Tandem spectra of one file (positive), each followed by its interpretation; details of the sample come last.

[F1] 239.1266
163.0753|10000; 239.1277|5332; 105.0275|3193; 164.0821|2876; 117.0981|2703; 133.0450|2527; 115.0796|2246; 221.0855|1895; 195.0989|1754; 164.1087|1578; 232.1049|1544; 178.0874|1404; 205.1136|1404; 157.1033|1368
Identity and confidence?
Best ion formula, uncertain: C13H19O4+. This scan alone may not settle the call. Retention time: 145 s.

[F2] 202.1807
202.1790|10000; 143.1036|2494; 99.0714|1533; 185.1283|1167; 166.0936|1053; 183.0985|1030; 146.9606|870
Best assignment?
The ion is C11H24NO2+. This scan alone may not settle the call. Retention time: 165 s.

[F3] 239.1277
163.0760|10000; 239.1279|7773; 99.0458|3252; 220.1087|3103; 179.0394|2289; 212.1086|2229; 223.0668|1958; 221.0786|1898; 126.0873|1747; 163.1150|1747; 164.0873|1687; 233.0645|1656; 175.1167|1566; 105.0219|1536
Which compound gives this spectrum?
Best ion formula, uncertain: C13H19O4+. Retention time: 164 s.

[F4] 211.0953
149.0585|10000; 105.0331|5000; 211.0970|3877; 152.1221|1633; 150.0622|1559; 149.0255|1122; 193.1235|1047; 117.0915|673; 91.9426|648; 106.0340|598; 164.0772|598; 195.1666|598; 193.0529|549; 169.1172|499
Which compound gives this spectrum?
Likely 2-(2-Hydroxyethoxy)ethyl benzoate, O=C(OCCOCCO)c1ccccc1 (C11H14O4, [M+H]+). Class: Benzene and substituted derivatives. This scan alone may not settle the call. Estimated probability 0.76. Retention time: 165 s.
Peaks: m/z 105.0331 C7H5O+ benzoyl; m/z 149.0585 C9H9O2+ (loss of C2H6O2); m/z 211.0970 C11H15O4+ precursor
Ranked candidates for C11H14O4 [M+H]+: 2-(2-Hydroxyethoxy)ethyl benzoate, O=C(OCCOCCO)c1ccccc1, p=0.76; not listed, p=0.24

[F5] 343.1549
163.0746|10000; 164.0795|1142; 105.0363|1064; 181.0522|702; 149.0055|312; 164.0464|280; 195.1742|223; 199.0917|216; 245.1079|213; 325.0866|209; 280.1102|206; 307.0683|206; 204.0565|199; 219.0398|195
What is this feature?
[M+H]+ of C20H22O5; a weak lead is Di(propylene glycol) dibenzoate, CC(COCC(C)OC(=O)c1ccccc1)OC(=O)c1ccccc1 or something close to it. This scan alone may not settle the call. Estimated probability 0.70. Retention time: 152 s.
Peaks: m/z 163.0746 C10H11O2+
Ranked candidates for C20H22O5 [M+H]+: Di(propylene glycol) dibenzoate, CC(COCC(C)OC(=O)c1ccccc1)OC(=O)c1ccccc1, p=0.38; 2-(2-benzoyloxypropoxy)propyl benzoate, CC(COC(=O)c1ccccc1)OCC(C)OC(=O)c1ccccc1, p=0.04; not listed, p=0.58

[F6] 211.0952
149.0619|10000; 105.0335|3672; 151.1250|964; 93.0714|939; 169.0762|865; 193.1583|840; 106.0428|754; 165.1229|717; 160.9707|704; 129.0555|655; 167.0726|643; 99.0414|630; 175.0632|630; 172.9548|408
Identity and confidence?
Best ion formula, uncertain: C11H15O4+. This scan alone may not settle the call. Much of the strong signal is not assigned to this ion. Retention time: 152 s.

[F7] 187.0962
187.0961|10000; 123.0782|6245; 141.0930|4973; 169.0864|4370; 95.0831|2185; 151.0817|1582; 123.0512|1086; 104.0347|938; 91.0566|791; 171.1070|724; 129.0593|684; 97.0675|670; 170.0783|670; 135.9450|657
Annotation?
The ion is C9H15O4+. This scan alone may not settle the call. Retention time: 142 s.

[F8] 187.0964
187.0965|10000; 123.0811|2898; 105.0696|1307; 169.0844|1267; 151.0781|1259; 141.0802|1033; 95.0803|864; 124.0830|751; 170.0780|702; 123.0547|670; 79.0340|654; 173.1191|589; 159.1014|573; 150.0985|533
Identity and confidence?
Best ion formula, uncertain: C9H15O4+. Retention time: 145 s.

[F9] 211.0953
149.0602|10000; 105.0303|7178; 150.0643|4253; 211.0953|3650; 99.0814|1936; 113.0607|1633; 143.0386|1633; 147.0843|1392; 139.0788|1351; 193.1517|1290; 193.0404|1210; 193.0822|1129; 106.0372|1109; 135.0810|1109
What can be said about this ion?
Best ion formula, uncertain: C11H15O4+. Retention time: 156 s.

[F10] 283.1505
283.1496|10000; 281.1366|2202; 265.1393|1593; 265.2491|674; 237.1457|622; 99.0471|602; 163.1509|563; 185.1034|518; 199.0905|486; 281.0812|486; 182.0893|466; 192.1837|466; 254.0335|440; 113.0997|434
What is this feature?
Neutral losses: H2O to 265.1393, CH2O2 to 237.1457. Retention time: 150 s.

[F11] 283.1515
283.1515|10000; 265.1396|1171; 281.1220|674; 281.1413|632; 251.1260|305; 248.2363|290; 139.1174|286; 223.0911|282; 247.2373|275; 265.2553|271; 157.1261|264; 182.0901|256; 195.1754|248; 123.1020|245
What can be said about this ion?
Best ion formula, uncertain: C15H23O5+. This scan alone may not settle the call. Retention time: 148 s.

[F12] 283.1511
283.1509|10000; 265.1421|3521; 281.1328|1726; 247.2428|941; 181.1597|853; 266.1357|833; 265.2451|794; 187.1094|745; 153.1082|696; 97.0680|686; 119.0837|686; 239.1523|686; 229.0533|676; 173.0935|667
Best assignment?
Best ion formula, uncertain: C15H23O5+. This scan alone may not settle the call. Retention time: 153 s.

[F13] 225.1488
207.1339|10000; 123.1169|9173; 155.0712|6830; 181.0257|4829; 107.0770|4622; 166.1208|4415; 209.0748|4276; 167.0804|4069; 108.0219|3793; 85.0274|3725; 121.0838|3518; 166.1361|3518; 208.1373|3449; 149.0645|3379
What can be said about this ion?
Best ion formula, uncertain: C13H21O3+. This scan alone may not settle the call. Retention time: 141 s.

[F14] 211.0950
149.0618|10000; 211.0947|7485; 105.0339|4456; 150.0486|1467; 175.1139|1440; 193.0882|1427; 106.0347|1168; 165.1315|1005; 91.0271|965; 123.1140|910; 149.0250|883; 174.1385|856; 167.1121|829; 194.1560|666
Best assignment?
Best ion formula, uncertain: C11H15O4+. This scan alone may not settle the call. Retention time: 160 s.

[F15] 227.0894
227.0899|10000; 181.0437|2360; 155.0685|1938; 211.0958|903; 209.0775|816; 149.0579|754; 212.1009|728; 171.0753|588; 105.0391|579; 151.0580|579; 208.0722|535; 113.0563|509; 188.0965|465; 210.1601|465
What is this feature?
Best ion formula, uncertain: C11H15O5+. This scan alone may not settle the call. Retention time: 144 s.

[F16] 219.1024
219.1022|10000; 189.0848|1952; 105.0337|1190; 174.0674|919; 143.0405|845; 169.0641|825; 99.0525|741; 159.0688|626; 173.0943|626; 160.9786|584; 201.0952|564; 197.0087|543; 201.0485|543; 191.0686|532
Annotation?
Best ion formula, uncertain: C13H15O3+. This scan alone may not settle the call. Retention time: 164 s.

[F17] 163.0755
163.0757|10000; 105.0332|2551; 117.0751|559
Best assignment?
Likely formula C10H10O2 ([M+H]+, ion C10H11O2+). This scan alone may not settle the call. Estimated probability 0.79. Retention time: 148 s.
Peaks: m/z 105.0332 C7H5O+ (loss of C3H6O); m/z 163.0757 C10H11O2+ precursor
Ranked candidates for C10H10O2 [M+H]+: Benzoylacetone, CC(=O)CC(=O)c1ccccc1, p=0.31; 1-cyclopenta-2,4-dien-1-ylidene-5-hydroxypent-3-en-2-one, O=C(C=CCO)C=C1C=CC=C1, p=0.15; 2-hydroxy-1-phenylbut-3-en-1-one, C=CC(O)C(=O)c1ccccc1, p=0.08; not listed, p=0.46

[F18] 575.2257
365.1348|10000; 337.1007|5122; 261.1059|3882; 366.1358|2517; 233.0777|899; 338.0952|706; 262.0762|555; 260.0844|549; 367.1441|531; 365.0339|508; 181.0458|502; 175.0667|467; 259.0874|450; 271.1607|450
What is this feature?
Best ion formula, uncertain: C31H36NaO9+. This scan alone may not settle the call. Much of the strong signal is not assigned to this ion. Retention time: 149 s.

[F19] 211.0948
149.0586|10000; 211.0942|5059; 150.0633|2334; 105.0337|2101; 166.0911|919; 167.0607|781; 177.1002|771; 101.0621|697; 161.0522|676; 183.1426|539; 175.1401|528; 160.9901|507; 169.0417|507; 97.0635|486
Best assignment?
Likely 2-(2-Hydroxyethoxy)ethyl benzoate, O=C(OCCOCCO)c1ccccc1 (C11H14O4, [M+H]+). Class: Benzene and substituted derivatives. This scan alone may not settle the call. Estimated probability 0.74. Retention time: 158 s.
Peaks: m/z 97.0635 C6H9O+; m/z 105.0337 C7H5O+ benzoyl; m/z 149.0586 C9H9O2+ (loss of C2H6O2); m/z 211.0942 C11H15O4+ precursor
Ranked candidates for C11H14O4 [M+H]+: 2-(2-Hydroxyethoxy)ethyl benzoate, O=C(OCCOCCO)c1ccccc1, p=0.74; not listed, p=0.26

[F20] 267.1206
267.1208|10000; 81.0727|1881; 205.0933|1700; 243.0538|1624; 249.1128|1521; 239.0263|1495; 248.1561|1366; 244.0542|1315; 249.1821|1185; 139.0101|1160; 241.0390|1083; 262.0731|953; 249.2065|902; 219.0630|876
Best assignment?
Best ion formula, uncertain: C14H19O5+. This scan alone may not settle the call. Retention time: 141 s.

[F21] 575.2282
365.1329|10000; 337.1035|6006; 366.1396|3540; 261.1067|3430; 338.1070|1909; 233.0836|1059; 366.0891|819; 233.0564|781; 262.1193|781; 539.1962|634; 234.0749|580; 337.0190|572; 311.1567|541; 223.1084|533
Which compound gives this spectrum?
Likely formula C31H36O9 ([M+Na]+, ion C31H36NaO9+). This scan alone may not settle the call. Estimated probability 0.71. Retention time: 144 s.
Peaks: m/z 223.1084 C14H16NaO+; m/z 233.0564 C14H10NaO2+; m/z 233.0836 C13H13O4+; m/z 365.1329 C20H22NaO5+

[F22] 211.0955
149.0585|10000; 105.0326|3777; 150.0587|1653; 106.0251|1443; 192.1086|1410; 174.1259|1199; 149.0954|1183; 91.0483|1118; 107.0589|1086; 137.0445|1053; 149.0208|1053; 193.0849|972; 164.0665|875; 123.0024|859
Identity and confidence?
Likely formula C11H14O4 ([M+H]+, ion C11H15O4+). Estimated probability 0.72. Retention time: 164 s.
Peaks: m/z 105.0326 C7H5O+; m/z 149.0585 C9H9O2+ (loss of C2H6O2); m/z 149.0954 C10H13O+ (loss of CH2O3); m/z 193.0849 C11H13O3+ (loss of H2O)
Ranked candidates for C11H14O4 [M+H]+: 2-(2-Hydroxyethoxy)ethyl benzoate, O=C(OCCOCCO)c1ccccc1, p=0.37; not listed, p=0.63

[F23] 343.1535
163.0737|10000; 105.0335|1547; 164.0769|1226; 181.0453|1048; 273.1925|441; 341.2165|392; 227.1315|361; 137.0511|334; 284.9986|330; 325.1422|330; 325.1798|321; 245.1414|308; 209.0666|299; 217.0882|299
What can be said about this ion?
Likely Di(propylene glycol) dibenzoate, CC(COCC(C)OC(=O)c1ccccc1)OC(=O)c1ccccc1 or a close isomer (C20H22O5, [M+H]+). This scan alone may not settle the call. Estimated probability 0.70. Retention time: 151 s.
Peaks: m/z 105.0335 C7H5O+; m/z 163.0737 C10H11O2+
Ranked candidates for C20H22O5 [M+H]+: Di(propylene glycol) dibenzoate, CC(COCC(C)OC(=O)c1ccccc1)OC(=O)c1ccccc1, p=0.42; 2-(2-benzoyloxypropoxy)propyl benzoate, CC(COC(=O)c1ccccc1)OCC(C)OC(=O)c1ccccc1, p=0.05; 3-(3-benzoyloxypropoxy)propyl benzoate, O=C(OCCCOCCCOC(=O)c1ccccc1)c1ccccc1, p=0.03; not listed, p=0.50

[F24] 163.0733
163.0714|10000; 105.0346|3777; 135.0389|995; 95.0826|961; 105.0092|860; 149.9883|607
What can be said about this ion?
Tentative formulas, best first: C10H11O2+ (35% of fragment height). Retention time: 146 s.

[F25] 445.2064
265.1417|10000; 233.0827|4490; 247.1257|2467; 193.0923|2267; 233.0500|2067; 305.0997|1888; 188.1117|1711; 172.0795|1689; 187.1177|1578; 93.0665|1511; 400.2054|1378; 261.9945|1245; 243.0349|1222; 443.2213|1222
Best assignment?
The ion is C21H33O10+. This scan alone may not settle the call. Much of the strong signal is not assigned to this ion. Retention time: 151 s.

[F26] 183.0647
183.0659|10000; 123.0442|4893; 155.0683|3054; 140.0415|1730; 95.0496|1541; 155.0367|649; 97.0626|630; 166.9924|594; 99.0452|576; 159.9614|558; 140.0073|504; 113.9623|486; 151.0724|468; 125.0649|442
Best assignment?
The ion is C9H11O4+. This scan alone may not settle the call. Retention time: 157 s.

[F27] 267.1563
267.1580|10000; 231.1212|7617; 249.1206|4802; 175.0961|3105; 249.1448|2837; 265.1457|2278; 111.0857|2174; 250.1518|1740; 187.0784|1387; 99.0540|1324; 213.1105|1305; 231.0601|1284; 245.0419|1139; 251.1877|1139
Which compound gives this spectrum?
Best ion formula, uncertain: C15H23O4+. This scan alone may not settle the call. Retention time: 156 s.

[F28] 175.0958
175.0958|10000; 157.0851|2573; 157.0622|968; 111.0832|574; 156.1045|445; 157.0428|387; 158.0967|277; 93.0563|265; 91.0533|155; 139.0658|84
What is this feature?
Likely formula C8H14O4 ([M+H]+, ion C8H15O4+). Estimated probability 0.73. Retention time: 158 s.
Peaks: m/z 91.0533 C7H7+ (loss of CH8O4); m/z 93.0563 C3H9O3+ (loss of C5H6O); m/z 157.0851 C8H13O3+ (loss of H2O); m/z 175.0958 C8H15O4+ precursor
Ranked candidates for C8H14O4 [M+H]+: Suberic acid, O=C(O)CCCCCCC(=O)O, p=0.31; 2,3-dihydroxypropyl 3-methylbut-2-enoate, CC(C)=CC(=O)OCC(O)CO, p=0.05; not listed, p=0.64

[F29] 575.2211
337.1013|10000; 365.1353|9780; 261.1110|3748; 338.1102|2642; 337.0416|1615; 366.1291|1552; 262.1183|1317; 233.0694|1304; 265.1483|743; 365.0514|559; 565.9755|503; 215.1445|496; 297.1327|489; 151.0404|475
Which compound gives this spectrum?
Likely formula C31H36O9 ([M+Na]+, ion C31H36NaO9+). Estimated probability 0.74. Retention time: 148 s.
Peaks: m/z 151.0404 C8H7O3+; m/z 215.1445 C15H19O+; m/z 337.1013 C18H18NaO5+

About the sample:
Sample origin: Homo sapiens
Instrument: maXis
Study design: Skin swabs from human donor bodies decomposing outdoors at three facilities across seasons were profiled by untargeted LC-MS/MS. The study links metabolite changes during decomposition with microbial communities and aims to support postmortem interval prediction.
This injection: clinical group: deceased; extract: 80% methanol; material: skin swab; method: reverse phase C18, positive ESI, maXis II; treatment: decomposition of donor body outdoors
Data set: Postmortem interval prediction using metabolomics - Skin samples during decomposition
